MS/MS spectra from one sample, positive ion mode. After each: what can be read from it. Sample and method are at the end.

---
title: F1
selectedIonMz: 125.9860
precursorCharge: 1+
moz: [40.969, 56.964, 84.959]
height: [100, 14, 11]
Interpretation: Reads as inorganic or metal-containing ion. RT 0.2 min.

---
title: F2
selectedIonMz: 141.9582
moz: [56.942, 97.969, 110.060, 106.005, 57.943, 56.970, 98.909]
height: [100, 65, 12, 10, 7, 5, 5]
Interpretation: Reads as inorganic or metal-containing ion. RT 1.1 min.

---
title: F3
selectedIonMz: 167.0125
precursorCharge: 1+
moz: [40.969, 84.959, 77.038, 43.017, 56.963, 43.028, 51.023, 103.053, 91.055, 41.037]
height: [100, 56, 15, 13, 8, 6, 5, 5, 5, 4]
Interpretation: Reads as inorganic or metal-containing ion. RT 1.2 min.

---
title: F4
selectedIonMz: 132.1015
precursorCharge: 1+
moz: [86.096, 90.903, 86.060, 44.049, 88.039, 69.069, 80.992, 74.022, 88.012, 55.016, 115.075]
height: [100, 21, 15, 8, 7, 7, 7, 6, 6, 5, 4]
annotation: ["C5H12N+", null, "C4H8NO+", "C2H6N+", "C3H6NO2+", "C5H9+", null, null, null, null, "C6H11O2+"]
Interpretation: [M+H]+ of C6H13NO2; a weak lead is Leucine, CC(C)CC(N)C(=O)O or something close to it. RT 0.6 min.
Candidates for C6H13NO2 [M+H]+, with the chance of each: Leucine, CC(C)CC(N)C(=O)O (0.68) | Isoleucine, CCC(C)C(N)C(=O)O (0.05) | something else (0.27)

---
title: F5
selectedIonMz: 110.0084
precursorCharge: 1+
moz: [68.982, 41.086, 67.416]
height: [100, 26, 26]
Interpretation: Best ion formula, uncertain: CH4NO5+. This scan alone may not settle the call. Some main peaks are unassigned, so the spectrum may be mixed. RT 0.4 min.

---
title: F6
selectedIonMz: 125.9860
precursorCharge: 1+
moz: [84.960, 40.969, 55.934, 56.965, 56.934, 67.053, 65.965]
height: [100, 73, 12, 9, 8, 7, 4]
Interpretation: Reads as inorganic or metal-containing ion. RT 1.0 min.

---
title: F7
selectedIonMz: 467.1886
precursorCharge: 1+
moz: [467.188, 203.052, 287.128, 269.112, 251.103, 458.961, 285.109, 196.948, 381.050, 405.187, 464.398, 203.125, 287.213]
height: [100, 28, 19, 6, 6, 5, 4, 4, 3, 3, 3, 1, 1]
annotation: ["precursor", "C6H12NaO6+", null, "C15H18NaO3+", null, null, "C15H18NaO4+", null, null, "C20H30NaO7+", null, null, null]
Interpretation: Best ion formula, uncertain: C21H32NaO10+. This scan alone may not settle the call. RT 1.0 min.

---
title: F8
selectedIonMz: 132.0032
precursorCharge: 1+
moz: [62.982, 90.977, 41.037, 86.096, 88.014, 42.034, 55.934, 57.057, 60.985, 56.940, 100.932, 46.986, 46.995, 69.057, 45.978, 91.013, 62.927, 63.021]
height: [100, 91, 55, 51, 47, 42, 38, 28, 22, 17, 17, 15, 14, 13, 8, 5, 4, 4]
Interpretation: Reads as salt cluster ion (C3H4NO2Na2+). This scan alone may not settle the call. RT 0.9 min.

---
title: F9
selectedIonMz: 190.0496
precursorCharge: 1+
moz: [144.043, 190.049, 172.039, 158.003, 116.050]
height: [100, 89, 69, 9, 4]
annotation: ["C9H6NO+", "precursor", "C10H6NO2+", null, "C8H6N+"]
Interpretation: C10H8NO3+; most likely C10H7NO3 as [M+H]+. No structure assigned. This scan alone may not settle the call. RT 1.2 min.
Candidates for C10H7NO3 [M+H]+, with the chance of each: Kynurenic acid, O=C(O)c1cc(=O)c2ccccc2[nH]1 (0.31) | something else (0.69)

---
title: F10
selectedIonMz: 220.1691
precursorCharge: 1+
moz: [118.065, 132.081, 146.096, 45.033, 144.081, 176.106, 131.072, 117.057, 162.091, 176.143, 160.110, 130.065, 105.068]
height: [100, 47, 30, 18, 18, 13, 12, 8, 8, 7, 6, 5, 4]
annotation: ["C8H8N+", "C9H10N+", "C10H12N+", "C2H5O+", null, "C11H14NO+", "C9H9N+•", null, "C10H12NO+", "C12H18N+", null, null, null]
Interpretation: C14H22NO+; most likely C14H21NO as [M+H]+. No structure assigned. RT 1.4 min.

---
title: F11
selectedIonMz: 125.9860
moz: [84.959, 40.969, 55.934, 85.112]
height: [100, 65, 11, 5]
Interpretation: Reads as inorganic or metal-containing ion. RT 1.4 min.

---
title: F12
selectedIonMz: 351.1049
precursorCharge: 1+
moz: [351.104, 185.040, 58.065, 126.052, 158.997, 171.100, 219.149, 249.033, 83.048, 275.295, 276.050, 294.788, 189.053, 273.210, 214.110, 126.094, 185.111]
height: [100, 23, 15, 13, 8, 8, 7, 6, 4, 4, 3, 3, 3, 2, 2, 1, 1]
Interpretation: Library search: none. Formula: undetermined. Precursor loses C6H10O5 to 189.053. By mass alone: 58.065 C3H8N+. RT 1.3 min.

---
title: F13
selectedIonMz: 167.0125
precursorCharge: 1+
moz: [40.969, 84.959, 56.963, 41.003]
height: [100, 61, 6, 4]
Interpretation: Reads as inorganic or metal-containing ion. RT 0.8 min.

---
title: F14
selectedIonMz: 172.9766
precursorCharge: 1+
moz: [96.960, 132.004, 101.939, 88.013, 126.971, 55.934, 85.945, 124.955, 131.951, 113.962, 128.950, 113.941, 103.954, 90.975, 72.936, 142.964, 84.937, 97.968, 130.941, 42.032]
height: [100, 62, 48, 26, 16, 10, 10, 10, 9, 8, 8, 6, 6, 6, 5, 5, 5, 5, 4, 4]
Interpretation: Reads as inorganic or metal-containing ion. RT 1.0 min.

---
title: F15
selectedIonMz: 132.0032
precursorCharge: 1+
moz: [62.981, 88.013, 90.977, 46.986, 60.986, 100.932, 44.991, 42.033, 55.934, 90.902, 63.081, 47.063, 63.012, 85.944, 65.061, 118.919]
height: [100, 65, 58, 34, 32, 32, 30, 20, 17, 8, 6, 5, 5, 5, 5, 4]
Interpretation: Reads as inorganic or metal-containing ion. RT 0.3 min.

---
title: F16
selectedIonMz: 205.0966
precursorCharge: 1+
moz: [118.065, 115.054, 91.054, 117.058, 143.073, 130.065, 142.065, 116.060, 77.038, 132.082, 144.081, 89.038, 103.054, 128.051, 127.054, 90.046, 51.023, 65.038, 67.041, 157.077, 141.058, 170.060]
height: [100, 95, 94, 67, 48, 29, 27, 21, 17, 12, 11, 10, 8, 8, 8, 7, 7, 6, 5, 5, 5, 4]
annotation: ["C8H8N+", "C9H7+", "C7H7+", "C8H7N+•", "C10H9N+•", "C9H8N+", "C10H8N+", null, "C6H5+", null, "C10H10N+", "C7H5+", "C8H7+", null, "C10H7+", null, "C4H3+", "C5H5+", null, null, null, "C11H8NO+"]
Interpretation: C11H13N2O2+; most likely C11H12N2O2 as [M+H]+. No structure assigned. This scan alone may not settle the call. RT 0.7 min.
Candidates for C11H12N2O2 [M+H]+, with the chance of each: Tryptophan, NC(Cc1c[nH]c2ccccc12)C(=O)O (0.30) | something else (0.70)

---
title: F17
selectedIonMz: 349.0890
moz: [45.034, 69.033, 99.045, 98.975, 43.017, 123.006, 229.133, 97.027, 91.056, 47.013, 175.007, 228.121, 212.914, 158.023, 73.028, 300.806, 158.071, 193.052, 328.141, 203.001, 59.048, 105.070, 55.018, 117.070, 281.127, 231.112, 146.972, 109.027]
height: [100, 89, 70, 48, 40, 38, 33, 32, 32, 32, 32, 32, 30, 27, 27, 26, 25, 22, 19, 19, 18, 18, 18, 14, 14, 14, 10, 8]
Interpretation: The ion is C15H18NaO8+. This scan alone may not settle the call. RT 1.4 min.

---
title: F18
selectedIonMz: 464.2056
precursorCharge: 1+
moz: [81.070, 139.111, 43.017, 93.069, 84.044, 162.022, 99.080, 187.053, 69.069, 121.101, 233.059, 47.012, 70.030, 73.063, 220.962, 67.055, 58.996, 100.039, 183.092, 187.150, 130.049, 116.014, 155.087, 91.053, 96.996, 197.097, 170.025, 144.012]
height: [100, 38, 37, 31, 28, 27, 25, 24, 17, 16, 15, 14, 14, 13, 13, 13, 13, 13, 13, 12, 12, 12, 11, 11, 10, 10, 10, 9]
annotation: ["C6H9+", "C9H15O+", "C2H3O+", "C7H9+", "C4H6NO+", "C5H8NO3S+", "C6H11O+", null, "C5H9+", "C9H13+", null, "CH3O2+", null, null, "C5H3NO7S+•", "C5H7+", "C2H3S+", "C4H6NO2+", "C12H11N2+", "C11H23S+", "C5H8NO3+", null, "C9H15S+", "C7H7+", null, "C9H15N3S+•", null, "C5H6NO2S+"]
Interpretation: C19H34N3O8S+; most likely C19H33N3O8S as [M+H]+. No structure assigned. This scan alone may not settle the call. RT 1.4 min.
Candidates for C19H33N3O8S [M+H]+, with the chance of each: GSHNA, CCCCCC1OC(O)CC1SCC(NC(=O)CCC(N)C(=O)O)C(=O)NCC(=O)O (0.16) | CCCCCC(=O)C(CCO)SCC(NC(=O)CCC(N)C(=O)O)C(=O)NCC(=O)O (0.04) | something else (0.80)

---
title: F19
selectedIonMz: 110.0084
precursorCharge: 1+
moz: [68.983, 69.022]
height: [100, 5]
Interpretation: Best ion formula, uncertain: CH4NO5+. This scan alone may not settle the call. Some main peaks are unassigned, so the spectrum may be mixed. RT 0.5 min.

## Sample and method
Source: Thapsia garganica
Preparation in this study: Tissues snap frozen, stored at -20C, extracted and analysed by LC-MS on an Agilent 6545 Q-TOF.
Data set: Thapsia Chemical Defense
Tags: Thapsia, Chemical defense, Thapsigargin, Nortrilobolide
